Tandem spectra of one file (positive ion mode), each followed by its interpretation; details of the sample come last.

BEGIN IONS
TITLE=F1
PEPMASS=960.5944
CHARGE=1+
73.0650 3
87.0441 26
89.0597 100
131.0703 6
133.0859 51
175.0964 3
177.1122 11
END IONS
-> Likely OCCOCCOCCOCCOCCOCCOCCOCCOCCOCCOCCOCCOCCOCCOCCOCCOCCOCCOCCOCCOCCO (C42H86O22, [M+NH4]+). Eluted at 3.6 min.
Structure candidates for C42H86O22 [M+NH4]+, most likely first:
- OCCOCCOCCOCCOCCOCCOCCOCCOCCOCCOCCOCCOCCOCCOCCOCCOCCOCCOCCOCCOCCO 77%
- something else 23%

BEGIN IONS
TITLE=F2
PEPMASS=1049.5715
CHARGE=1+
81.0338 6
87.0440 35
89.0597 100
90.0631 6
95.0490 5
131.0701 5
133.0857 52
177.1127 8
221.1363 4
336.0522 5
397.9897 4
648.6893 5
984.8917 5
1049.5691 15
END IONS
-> Low-mass fragments fit 89.0597 C4H9O2+, 87.0440 C4H7O2+, 81.0338 C5H5O+. Possible markers: 89.0597 (polyethylene glycol unit). Eluted at 3.6 min.

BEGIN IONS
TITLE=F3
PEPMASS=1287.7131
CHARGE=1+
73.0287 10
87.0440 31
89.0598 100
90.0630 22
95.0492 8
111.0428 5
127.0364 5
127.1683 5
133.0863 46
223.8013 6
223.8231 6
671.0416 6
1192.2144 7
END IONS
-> C56H112NaO30+; most likely C28H56O15 as [2M+Na]+. No structure assigned. This ion alone may not settle the call. Eluted at 3.6 min.

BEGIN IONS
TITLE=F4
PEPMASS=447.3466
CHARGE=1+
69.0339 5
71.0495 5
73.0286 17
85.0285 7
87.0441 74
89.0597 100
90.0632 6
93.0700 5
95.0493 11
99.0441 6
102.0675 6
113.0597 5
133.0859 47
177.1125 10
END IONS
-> Low-mass fragments fit 95.0493 C6H7O+, 89.0597 C4H9O2+, 87.0441 C4H7O2+, 85.0285 C4H5O2+, 73.0286 C3H5O2+. Possible markers: 89.0597 (polyethylene glycol unit). Eluted at 3.8 min.

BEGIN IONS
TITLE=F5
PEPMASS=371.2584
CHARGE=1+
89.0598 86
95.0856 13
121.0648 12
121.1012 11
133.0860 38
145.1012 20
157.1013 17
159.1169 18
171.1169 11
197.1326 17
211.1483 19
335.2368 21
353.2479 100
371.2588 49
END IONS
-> Precursor loses H2O to 353.2479, 2 H2O to 335.2368. C24H35O3+; most likely C24H38O5 as [M+H-2H2O]+. No structure assigned. Class: Steroids and steroid derivatives. Eluted at 4.0 min.

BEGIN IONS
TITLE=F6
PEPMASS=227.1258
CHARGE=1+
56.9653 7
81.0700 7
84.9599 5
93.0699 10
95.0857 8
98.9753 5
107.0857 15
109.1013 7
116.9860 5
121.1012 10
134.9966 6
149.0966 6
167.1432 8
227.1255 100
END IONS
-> No confident match or formula. Eluted at 4.1 min.

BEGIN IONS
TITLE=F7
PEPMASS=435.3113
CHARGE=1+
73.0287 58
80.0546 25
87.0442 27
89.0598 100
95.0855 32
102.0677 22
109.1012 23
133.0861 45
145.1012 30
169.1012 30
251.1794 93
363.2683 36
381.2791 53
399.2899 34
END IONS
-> Precursor loses 2 H2O to 399.2899, 3 H2O to 381.2791. Tentative composition C26H43O5+. Eluted at 4.1 min.

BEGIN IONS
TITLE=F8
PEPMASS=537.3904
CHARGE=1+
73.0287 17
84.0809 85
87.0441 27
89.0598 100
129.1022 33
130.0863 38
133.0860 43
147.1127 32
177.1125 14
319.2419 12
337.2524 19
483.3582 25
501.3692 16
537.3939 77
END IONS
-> Precursor loses 2 H2O to 501.3692, 3 H2O to 483.3582. Low-mass fragments fit 147.1127 C6H15N2O2+, 130.0863 C6H12NO2+, 129.1022 C6H13N2O+, 89.0598 C4H9O2+, 84.0809 C5H10N+. Possible markers: 89.0598 (polyethylene glycol unit), 84.0809 (lysine or pipecolate immonium). Ranked ion formulas (unconfirmed): C30H53N2O6+ 0.82. If right, neutral C30H52N2O6, [M+H]+. Eluted at 4.2 min.

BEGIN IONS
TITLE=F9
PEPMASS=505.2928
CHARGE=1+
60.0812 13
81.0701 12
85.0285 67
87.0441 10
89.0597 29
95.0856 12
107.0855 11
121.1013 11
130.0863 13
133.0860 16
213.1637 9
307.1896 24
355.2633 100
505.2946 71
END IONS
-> Low-mass fragments fit 130.0863 C6H12NO2+, 89.0597 C4H9O2+, 85.0285 C4H5O2+, 81.0701 C6H9+, 60.0812 C3H10N+. Possible markers: 89.0597 (polyethylene glycol unit), 85.0285 (the acylcarnitine marker). Eluted at 4.3 min.

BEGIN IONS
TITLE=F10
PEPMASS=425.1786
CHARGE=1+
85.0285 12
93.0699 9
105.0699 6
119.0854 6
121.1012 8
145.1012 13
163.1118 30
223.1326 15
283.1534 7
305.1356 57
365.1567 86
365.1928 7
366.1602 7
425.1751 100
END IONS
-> Precursor loses C2H4O2 to 365.1567. Low-mass fragments fit 163.1118 C11H15O+, 145.1012 C11H13+, 121.1012 C9H13+, 93.0699 C7H9+, 85.0285 C4H5O2+. Ranked ion formulas (unconfirmed): C19H30NaO9+ 0.25. Eluted at 4.3 min.

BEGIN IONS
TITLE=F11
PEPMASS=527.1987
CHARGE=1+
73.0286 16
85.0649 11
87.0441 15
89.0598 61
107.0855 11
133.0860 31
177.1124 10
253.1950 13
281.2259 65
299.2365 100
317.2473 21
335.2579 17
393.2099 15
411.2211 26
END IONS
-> Low-mass fragments fit 107.0855 C8H11+, 89.0598 C4H9O2+, 87.0441 C4H7O2+, 85.0649 C5H9O+, 73.0286 C3H5O2+. Possible markers: 89.0598 (polyethylene glycol unit). Ranked ion formulas (unconfirmed): C23H35N4O6S2+ 0.13. Eluted at 4.3 min.

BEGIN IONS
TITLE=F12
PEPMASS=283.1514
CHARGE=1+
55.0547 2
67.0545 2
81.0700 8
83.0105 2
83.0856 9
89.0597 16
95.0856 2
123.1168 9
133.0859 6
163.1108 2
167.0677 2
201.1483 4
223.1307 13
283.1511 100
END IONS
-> Precursor loses C2H4O2 to 223.1307. Tentative composition C13H24NaO5+. Eluted at 4.3 min.

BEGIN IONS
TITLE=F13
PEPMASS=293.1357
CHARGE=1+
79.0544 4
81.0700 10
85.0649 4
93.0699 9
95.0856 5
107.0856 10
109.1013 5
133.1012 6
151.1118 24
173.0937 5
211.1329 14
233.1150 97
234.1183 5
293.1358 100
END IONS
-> Precursor loses C2H4O2 to 233.1150. Tentative composition C14H22NaO5+. Eluted at 4.4 min.

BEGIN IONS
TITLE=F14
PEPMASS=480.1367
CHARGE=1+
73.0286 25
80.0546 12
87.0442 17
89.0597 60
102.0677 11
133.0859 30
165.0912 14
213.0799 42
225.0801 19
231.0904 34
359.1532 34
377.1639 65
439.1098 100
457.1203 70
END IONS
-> Low-mass fragments fit 89.0597 C4H9O2+, 87.0442 C4H7O2+, 73.0286 C3H5O2+. Possible markers: 89.0597 (polyethylene glycol unit). Eluted at 4.4 min.

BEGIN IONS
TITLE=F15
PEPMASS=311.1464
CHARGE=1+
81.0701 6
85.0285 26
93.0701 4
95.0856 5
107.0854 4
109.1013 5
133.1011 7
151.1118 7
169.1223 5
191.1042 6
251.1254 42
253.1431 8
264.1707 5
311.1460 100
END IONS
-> Precursor loses C2H4O2 to 251.1254. Assigned ions: 253.1431 C14H21O4+, 251.1254 C12H20NaO4+, 85.0285 C4H5O2+. C14H24NaO6+; most likely C14H24O6 as [M+Na]+. No structure assigned. Eluted at 4.4 min.

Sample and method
Sample origin: Homo sapiens
Instrument: Q Exactive
Study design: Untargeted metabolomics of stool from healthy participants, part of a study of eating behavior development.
Sample metadata: method: C18 RP-UHPLC, Q Exactive, positive mode; material: stool; clinical group: healthy; extract: ethanol-water (9:1)
Dataset: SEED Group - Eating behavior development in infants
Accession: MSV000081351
